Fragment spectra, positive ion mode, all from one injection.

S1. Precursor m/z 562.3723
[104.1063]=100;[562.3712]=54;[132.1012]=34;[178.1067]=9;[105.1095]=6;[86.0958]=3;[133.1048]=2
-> Tentatively LDGCC 22:6, CCC=CCC=CCC=CCC=CCC=CCC=CCCC(=O)OCC(O)COC(OCC[N+](C)(C)C)C(=O)[O-] or a related isomer (C32H51NO7, [M+H]+). tR 8.8 min.
Chance of each structure for C32H51NO7 [M+H]+: LDGCC 22:6, CCC=CCC=CCC=CCC=CCC=CCC=CCCC(=O)OCC(O)COC(OCC[N+](C)(C)C)C(=O)[O-] (0.66) | CCC=CCC=CCC=CCC=CCC=CCC=CCCC(=O)OC(CO)COC(OCC[N+](C)(C)C)C(=O)[O-] (in silico) (0.03) | other (0.31)
Peak formulas, by exact mass: 104.1063: C5H14NO+ | 132.1012: C6H14NO2+ | 178.1067: C7H16NO4+ | 562.3712: precursor

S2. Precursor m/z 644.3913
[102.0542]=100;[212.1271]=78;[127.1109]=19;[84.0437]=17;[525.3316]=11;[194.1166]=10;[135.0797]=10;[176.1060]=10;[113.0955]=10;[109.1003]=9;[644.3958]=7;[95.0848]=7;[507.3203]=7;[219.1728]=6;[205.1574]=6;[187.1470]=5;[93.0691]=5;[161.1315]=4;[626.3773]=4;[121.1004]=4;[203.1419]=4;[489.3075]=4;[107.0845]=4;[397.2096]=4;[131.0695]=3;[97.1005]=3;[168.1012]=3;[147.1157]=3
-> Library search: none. Candidate ion formulas, none certain: C32H58N3O8S+ (score 0.57, explains 100%); C33H59NO9P+ (score 0.42, explains 100%). If right, neutral C32H57N3O8S, [M+H]+. Under C32H58N3O8S+: main product ions: 525.3316 C28H49N2O5S+, 507.3203 C28H47N2O4S+, 219.1728 C15H23O+, 212.1271 C11H18NO3+, 205.1574 C14H21O+, 194.1166 C11H16NO2+, 187.1470 C14H19+, 176.1060 C11H14NO+, 161.1315 C12H17+, 135.0797 C9H11O+, 127.1109 C8H15O+, 113.0955 C7H13O+, 109.1003 C8H13+, 102.0542 C4H8NO2+, 95.0848 C7H11+, 93.0691 C7H9+, 84.0437 C4H6NO+. tR 8.5 min.

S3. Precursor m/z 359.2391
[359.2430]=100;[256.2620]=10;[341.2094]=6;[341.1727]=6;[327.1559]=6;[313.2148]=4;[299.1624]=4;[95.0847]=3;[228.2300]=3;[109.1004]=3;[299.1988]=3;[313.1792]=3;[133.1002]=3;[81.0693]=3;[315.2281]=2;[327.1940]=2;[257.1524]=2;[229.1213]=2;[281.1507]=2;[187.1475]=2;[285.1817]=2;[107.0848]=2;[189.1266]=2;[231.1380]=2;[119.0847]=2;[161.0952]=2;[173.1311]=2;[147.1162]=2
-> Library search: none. No formula scored well. Low-mass fragments fit 173.1311 C13H17+, 147.1162 C11H15+, 133.1002 C10H13+, 119.0847 C9H11+, 109.1004 C8H13+, 107.0848 C8H11+, 95.0847 C7H11+, 81.0693 C6H9+. tR 8.9 min.

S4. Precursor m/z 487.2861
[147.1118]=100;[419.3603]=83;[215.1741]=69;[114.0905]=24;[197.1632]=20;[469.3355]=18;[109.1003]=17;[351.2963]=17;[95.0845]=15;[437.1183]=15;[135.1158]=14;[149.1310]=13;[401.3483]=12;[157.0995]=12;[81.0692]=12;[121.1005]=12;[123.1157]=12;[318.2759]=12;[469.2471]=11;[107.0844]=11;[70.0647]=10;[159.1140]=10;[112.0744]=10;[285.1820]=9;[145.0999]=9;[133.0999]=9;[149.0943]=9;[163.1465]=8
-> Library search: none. No formula scored well. Low-mass fragments fit 147.1118 C6H15N2O2+, 145.0999 C11H13+, 135.1158 C10H15+, 133.0999 C10H13+, 123.1157 C9H15+, 121.1005 C9H13+, 114.0905 C6H12NO+, 109.1003 C8H13+, 107.0844 C8H11+, 95.0845 C7H11+, 81.0692 C6H9+, 70.0647 C4H8N+. tR 9.0 min.

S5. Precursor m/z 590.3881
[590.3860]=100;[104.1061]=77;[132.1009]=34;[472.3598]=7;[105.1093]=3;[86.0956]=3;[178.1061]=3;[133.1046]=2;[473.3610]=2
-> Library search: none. Candidate ion formulas, none certain: C30H56NO10+ (score 0.81, explains 80%). Low-mass fragments fit 132.1009 C6H14NO2+, 104.1061 C5H14NO+. Often a marker: 104.1061 (choline); isomers are possible. tR 9.2 min.

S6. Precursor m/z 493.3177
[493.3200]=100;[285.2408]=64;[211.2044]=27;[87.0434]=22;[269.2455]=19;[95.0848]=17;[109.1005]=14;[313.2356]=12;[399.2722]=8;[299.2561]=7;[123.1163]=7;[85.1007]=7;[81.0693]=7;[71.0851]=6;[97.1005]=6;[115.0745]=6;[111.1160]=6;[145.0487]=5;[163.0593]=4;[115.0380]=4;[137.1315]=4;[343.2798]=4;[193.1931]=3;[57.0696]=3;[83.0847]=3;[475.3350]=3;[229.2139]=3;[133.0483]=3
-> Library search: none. Candidate ion formulas, none certain: C25H49O7S+ (score 0.83, explains 100%). If right, neutral C25H48O7S, [M+H]+. Under C25H49O7S+: fragment formulas: 399.2722 C22H39O6+, 313.2356 C18H33O4+, 299.2561 C18H35O3+, 285.2408 C17H33O3+, 269.2455 C17H33O2+, 229.2139 C14H29O2+, 211.2044 C14H27O+, 193.1931 C14H25+, 163.0593 C6H11O5+, 145.0487 C6H9O4+, 137.1315 C10H17+, 133.0483 C5H9O4+, 123.1163 C9H15+, 115.0745 C6H11O2+, 115.0380 C5H7O3+, 111.1160 C8H15+, 109.1005 C8H13+, 97.1005 C7H13+, 95.0848 C7H11+, 87.0434 C4H7O2+, 85.1007 C6H13+, 83.0847 C6H11+, 81.0693 C6H9+, 71.0851 C5H11+, 57.0696 C4H9+. tR 8.9 min.

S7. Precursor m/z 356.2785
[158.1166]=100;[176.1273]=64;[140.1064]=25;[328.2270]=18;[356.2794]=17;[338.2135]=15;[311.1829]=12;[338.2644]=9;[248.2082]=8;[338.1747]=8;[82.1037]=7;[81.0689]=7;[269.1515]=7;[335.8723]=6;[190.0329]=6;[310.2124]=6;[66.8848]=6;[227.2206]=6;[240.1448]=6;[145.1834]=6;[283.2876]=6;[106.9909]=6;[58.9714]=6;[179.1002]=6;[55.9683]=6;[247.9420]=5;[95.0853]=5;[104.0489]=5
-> Ion C20H38NO4+, likely [M+H]+ of C20H37NO4; structure open. tR 8.9 min.
Peak formulas, by exact mass: 81.0689: C6H9+ | 95.0853: C7H11+ | 104.0489: C7H6N+ | 140.1064: C8H14NO+ | 158.1166: C8H16NO2+ loss of C12H22O2 | 176.1273: C8H18NO3+ loss of C12H20O | 356.2794: precursor

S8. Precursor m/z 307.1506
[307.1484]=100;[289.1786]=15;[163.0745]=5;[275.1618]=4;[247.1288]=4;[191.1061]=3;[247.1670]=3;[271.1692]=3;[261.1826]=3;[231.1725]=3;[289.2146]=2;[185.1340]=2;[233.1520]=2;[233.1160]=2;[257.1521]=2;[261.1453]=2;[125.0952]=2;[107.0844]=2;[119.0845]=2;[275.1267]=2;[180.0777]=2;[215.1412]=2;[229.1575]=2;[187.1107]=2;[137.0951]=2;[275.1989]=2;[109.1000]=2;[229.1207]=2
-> Tentative composition C15H24NaO5+. tR 8.9 min.
Chance of each structure for C15H24O5 [M+Na]+: Dihydroartemisinin, CC1CCC2C(C)C(O)OC3OC4(C)CCC1C32OO4 (0.18) | CC1CCC2C(C)(CO)OC3OC4(C)CCC1C32OO4 (0.05) | other (0.77)
Peak formulas, by exact mass: 107.0844: C8H11+ | 109.1000: C8H13+ loss of C7H11NaO5 | 119.0845: C9H11+ loss of C6H13NaO5 | 125.0952: C8H13O+ loss of C7H11NaO4 | 137.0951: C9H13O+ loss of C6H11NaO4 | 163.0745: C10H11O2+ loss of C5H13NaO3 | 180.0777: C10H12O3+• | 187.1107: C13H15O+ loss of C2H9NaO4 | 191.1061: C12H15O2+ loss of C3H9NaO3 | 215.1412: C15H19O+ loss of H5NaO4 | 229.1207: C15H17O2+ loss of H7NaO3 | 233.1160: C14H17O3+ loss of CH7NaO2 | 233.1520: C15H21O2+ loss of H3NaO3 | 247.1288: C13H20NaO3+ loss of C2H4O2 | 261.1453: C14H22NaO3+ loss of CH2O2 | 307.1484: precursor

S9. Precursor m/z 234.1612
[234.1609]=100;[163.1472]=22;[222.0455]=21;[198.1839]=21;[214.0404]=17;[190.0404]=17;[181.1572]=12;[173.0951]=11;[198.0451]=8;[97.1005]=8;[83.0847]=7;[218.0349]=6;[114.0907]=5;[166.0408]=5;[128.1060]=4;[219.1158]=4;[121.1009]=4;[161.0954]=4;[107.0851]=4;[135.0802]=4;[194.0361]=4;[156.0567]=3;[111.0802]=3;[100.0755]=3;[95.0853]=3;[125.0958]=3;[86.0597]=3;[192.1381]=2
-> Tentative composition C12H25ClNO+. tR 8.7 min.

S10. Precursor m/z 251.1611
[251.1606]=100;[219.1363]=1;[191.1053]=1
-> Ion formula C13H24NaO3+; adduct and structure open. This ion alone may not settle the call. tR 8.5 min.

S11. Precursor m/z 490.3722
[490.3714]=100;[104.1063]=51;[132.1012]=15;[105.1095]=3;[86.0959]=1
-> [M+H]+ of C26H51NO7; probably LDGCC 16:0, CCCCCCCCCCCCCCCC(=O)OCC(O)COC(OCC[N+](C)(C)C)C(=O)[O-] or a near isomer. tR 9.2 min.
Chance of each structure for C26H51NO7 [M+H]+: LDGCC 16:0, CCCCCCCCCCCCCCCC(=O)OCC(O)COC(OCC[N+](C)(C)C)C(=O)[O-] (0.84) | other (0.16)
Peak formulas, by exact mass: 104.1063: C5H14NO+ | 132.1012: C6H14NO2+ | 490.3714: precursor

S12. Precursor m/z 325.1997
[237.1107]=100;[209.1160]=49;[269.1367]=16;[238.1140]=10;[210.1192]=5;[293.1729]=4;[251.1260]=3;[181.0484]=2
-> Ion C18H29O5+, likely [M+H]+ of C18H28O5; structure open. tR 9.1 min.
Peak formulas, by exact mass: 209.1160: C12H17O3+ loss of C6H12O2 | 237.1107: C13H17O4+ loss of C5H12O | 269.1367: C14H21O5+ loss of C4H8

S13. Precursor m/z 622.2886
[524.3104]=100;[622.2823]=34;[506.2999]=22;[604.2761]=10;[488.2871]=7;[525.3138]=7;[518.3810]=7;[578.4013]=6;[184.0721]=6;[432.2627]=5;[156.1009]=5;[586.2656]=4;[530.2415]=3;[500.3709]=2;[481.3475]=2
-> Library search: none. Candidate ion formulas, none certain: C33H46NNaO7P+ (score 0.49, explains 81%). Losses from the precursor: H3PO4 to 524.3104. Low-mass fragments fit 156.1009 C8H14NO2+. tR 9.3 min.

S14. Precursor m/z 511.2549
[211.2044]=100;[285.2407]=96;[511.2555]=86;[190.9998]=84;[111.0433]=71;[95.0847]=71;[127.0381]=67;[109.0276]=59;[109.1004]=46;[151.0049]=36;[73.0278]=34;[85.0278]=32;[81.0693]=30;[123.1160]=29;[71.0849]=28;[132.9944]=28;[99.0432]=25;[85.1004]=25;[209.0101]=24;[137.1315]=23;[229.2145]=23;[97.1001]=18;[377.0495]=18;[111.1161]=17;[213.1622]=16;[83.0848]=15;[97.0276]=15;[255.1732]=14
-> A weak lead: SQMG 14:0, C23H44O11S, [M+H-H2O]+. tR 9.0 min.
Peak formulas, by exact mass: 71.0849: C5H11+ | 73.0278: C3H5O2+ | 81.0693: C6H9+ | 83.0848: C6H11+ | 85.0278: C4H5O2+ | 85.1004: C6H13+ | 95.0847: C7H11+ | 97.0276: C5H5O2+ | 97.1001: C7H13+ | 99.0432: C5H7O2+ | 109.0276: C6H5O2+ | 109.1004: C8H13+ | 111.0433: C6H7O2+ | 111.1161: C8H15+ | 123.1160: C9H15+ | 127.0381: C6H7O3+ | 132.9944: C4H5O3S+ | 137.1315: C10H17+ | 151.0049: C4H7O4S+ | 190.9998: C6H7O5S+ | 209.0101: C6H9O6S+ | 211.2044: C14H27O+ | 213.1622: C16H21+ | 229.2145: C14H29O2+ | 255.1732: C18H23O+ | 285.2407: C17H33O3+ | 511.2555: precursor

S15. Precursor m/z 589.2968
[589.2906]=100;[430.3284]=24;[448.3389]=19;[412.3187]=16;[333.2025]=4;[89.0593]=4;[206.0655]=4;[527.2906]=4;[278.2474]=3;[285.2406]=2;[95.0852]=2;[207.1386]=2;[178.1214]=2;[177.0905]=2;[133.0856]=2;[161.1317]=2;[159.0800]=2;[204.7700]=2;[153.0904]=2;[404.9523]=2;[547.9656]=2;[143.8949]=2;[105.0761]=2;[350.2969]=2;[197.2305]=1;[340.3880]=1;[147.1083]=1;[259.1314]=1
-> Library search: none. No formula scored well. Low-mass fragments fit 161.1317 C12H17+, 153.0904 C9H13O2+, 133.0856 C6H13O3+, 95.0852 C7H11+, 89.0593 C4H9O2+. Often a marker: 89.0593 (polyethylene glycol unit); isomers are possible. tR 8.9 min.

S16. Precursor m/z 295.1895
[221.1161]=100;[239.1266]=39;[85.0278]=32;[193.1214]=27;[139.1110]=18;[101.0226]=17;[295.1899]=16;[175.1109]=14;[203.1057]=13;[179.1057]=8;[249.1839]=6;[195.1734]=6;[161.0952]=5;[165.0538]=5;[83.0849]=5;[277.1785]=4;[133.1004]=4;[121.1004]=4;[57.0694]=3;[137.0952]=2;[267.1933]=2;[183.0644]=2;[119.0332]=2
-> Ion C17H27O4+, likely [M+H]+ of C17H26O4; structure open. tR 8.4 min.
Peak formulas, by exact mass: 83.0849: C6H11+ | 85.0278: C4H5O2+ | 101.0226: C4H5O3+ loss of C13H22O | 133.1004: C10H13+ loss of C7H14O4 | 139.1110: C9H15O+ loss of C8H12O3 | 161.0952: C11H13O+ loss of C6H14O3 | 165.0538: C9H9O3+ loss of C8H18O | 175.1109: C12H15O+ loss of C5H12O3 | 179.1057: C11H15O2+ loss of C6H12O2 | 193.1214: C12H17O2+ loss of C5H10O2 | 195.1734: C13H23O+ loss of C4H4O3 | 221.1161: C13H17O3+ loss of C4H10O | 239.1266: C13H19O4+ loss of C4H8 | 249.1839: C16H25O2+ loss of CH2O2 | 277.1785: C17H25O3+ loss of H2O | 295.1899: precursor

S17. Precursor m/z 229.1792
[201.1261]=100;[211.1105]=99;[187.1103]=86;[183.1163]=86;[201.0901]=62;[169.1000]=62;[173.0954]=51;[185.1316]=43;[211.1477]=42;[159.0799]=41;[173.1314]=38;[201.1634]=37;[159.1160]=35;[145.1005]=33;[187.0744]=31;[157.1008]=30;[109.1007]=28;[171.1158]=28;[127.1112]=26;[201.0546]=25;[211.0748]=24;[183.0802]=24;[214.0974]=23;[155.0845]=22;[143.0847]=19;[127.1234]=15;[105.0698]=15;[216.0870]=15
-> Ion formula C13H25O3+; adduct and structure open. This scan alone may not settle the call. tR 8.5 min.

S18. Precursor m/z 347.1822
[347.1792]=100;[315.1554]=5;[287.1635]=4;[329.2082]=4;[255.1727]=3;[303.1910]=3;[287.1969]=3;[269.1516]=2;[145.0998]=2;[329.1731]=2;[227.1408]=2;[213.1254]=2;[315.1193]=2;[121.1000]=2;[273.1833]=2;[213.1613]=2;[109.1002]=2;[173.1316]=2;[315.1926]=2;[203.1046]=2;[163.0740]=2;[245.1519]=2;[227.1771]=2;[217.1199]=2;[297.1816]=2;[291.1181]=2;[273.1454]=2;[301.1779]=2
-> Ion C18H28NaO5+, likely [M+Na]+ of C18H28O5; structure open. This scan alone may not settle the call. tR 8.8 min.
Chance of each structure for C18H28O5 [M+Na]+: Hymeglusin, CC(=CC(=O)O)C=C(C)CC(C)CCCCC1OC(=O)C1CO (0.15) | other (0.85)
Peak formulas, by exact mass: 109.1002: C8H13+ | 121.1000: C9H13+ | 145.0998: C11H13+ | 163.0740: C10H11O2+ loss of C8H17NaO3 | 173.1316: C13H17+ loss of C5H11NaO5 | 203.1046: C13H15O2+ loss of C5H13NaO3 | 213.1254: C15H17O+ loss of C3H11NaO4 | 227.1408: C16H19O+ loss of C2H9NaO4 | 227.1771: C17H23+ loss of CH5NaO5 | 245.1519: C16H21O2+ loss of C2H7NaO3 | 255.1727: C18H23O+ loss of H5NaO4 | 269.1516: C18H21O2+ loss of H7NaO3 | 273.1833: C18H25O2+ loss of H3NaO3 | 291.1181: C14H20NaO5+ loss of C4H8 | 303.1910: C17H28NaO3+ loss of CO2 | 315.1554: C17H24NaO4+ loss of CH4O | 347.1792: precursor

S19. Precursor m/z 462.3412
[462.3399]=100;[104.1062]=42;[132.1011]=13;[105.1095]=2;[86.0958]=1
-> Tentatively LDGCC 14:0, CCCCCCCCCCCCCC(=O)OCC(O)COC(OCC[N+](C)(C)C)C(=O)[O-] or a related isomer (C24H47NO7, [M+H]+). tR 8.7 min.
Chance of each structure for C24H47NO7 [M+H]+: LDGCC 14:0, CCCCCCCCCCCCCC(=O)OCC(O)COC(OCC[N+](C)(C)C)C(=O)[O-] (0.63) | other (0.37)
Peak formulas, by exact mass: 104.1062: C5H14NO+ | 132.1011: C6H14NO2+ | 462.3399: precursor

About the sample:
Source given for the study: environmental samples
Mass spectrometer: LTQ Orbitrap Elite
Study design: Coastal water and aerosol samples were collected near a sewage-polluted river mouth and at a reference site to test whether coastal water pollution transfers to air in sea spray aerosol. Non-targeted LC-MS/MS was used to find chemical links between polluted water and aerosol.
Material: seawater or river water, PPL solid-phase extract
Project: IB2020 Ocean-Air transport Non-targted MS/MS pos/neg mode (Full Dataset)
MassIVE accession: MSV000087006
